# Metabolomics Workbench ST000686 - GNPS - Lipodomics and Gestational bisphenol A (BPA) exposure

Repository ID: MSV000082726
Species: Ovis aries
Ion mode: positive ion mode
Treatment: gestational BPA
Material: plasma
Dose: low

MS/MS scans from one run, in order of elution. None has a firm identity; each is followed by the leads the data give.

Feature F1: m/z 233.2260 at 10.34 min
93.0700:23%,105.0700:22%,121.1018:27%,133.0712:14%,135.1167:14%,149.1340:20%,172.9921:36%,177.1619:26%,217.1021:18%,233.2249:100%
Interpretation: Tentative composition C17H29+.

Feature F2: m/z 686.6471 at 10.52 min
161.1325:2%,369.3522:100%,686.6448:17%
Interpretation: Tentative formulas, best first: C45H84NO3+ (89% of fragment height). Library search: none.

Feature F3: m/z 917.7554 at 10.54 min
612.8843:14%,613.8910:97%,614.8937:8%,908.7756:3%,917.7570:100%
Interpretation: Tentative composition C58H102NaO6+. This ion alone may not settle the call.

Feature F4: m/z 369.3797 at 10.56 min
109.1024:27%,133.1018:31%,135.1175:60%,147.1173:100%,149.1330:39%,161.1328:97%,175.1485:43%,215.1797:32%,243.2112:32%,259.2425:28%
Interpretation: Low-mass fragments fit 161.1328 C12H17+, 149.1330 C11H17+, 147.1173 C11H15+, 135.1175 C10H15+, 133.1018 C10H13+, 109.1024 C8H13+. Formula: undetermined. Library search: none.

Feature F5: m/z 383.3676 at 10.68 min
133.1016:4% C10H13+,135.1167:6% C10H15+,147.1161:11% C11H15+,149.1323:4% C11H17+,161.1326:10% C12H17+,215.1785:4% C16H23+,243.2089:4%,287.2740:4% C21H35+,301.1422:4%,383.3670:100% C28H47+ precursor
Interpretation: Tentative composition C28H47+. Class: Steroids and steroid derivatives.
Candidates, with the chance of each: Campesterol, CC(C)C(C)CCC(C)C1CCC2C3CC=C4CC(O)CCC4(C)C3CCC12C as [M+H-H2O]+, p=10%; 6alpha-hydroxycampestanol, CC(C)C(C)CCC(C)C1CCC2C3CC(O)C4CC(O)CCC4(C)C3CCC12C as [M+H-2H2O]+, p=10%; C=C1CCC2(C)C(=CCC3C2CCC2(C)C(C(C)CCCC(C)C)CCC32)C1 as [M+H]+, p=5%; CC(C)CCCCC(C)C1CCC2C3CC=C4CC(O)CCC4(C)C3CCC12C as [M+H-H2O]+ (in silico), p=4%; CC(CCCC(C)(C)C)C1CCC2C3CC=C4CC(O)CCC4(C)C3CCC12C as [M+H-H2O]+, p=4%; other, p=67%

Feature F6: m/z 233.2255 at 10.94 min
79.0566:7%,91.0565:6%,93.0709:13% C7H9+,107.0855:13% C8H11+,121.1017:12% C9H13+,135.1171:13% C10H15+,149.1312:19%,163.1458:14%,177.1648:6% C13H21+,233.2253:100% C17H29+ precursor
Interpretation: The ion is C17H29+.

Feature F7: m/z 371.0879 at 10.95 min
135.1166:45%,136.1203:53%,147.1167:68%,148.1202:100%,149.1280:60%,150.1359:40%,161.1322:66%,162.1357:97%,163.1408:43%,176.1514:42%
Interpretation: Low-mass fragments fit 161.1322 C12H17+, 149.1280 C6H17N2O2+, 147.1167 C11H15+, 135.1166 C10H15+. Formula: undetermined. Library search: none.

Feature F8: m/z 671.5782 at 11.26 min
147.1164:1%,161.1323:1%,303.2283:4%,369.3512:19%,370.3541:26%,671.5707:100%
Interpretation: Tentative composition C45H76NaO2+.

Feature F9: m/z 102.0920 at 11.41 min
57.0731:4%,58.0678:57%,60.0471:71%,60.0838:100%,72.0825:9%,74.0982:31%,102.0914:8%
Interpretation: Tentative composition C5H12NO+. Some main peaks are unassigned, so the spectrum may be mixed.
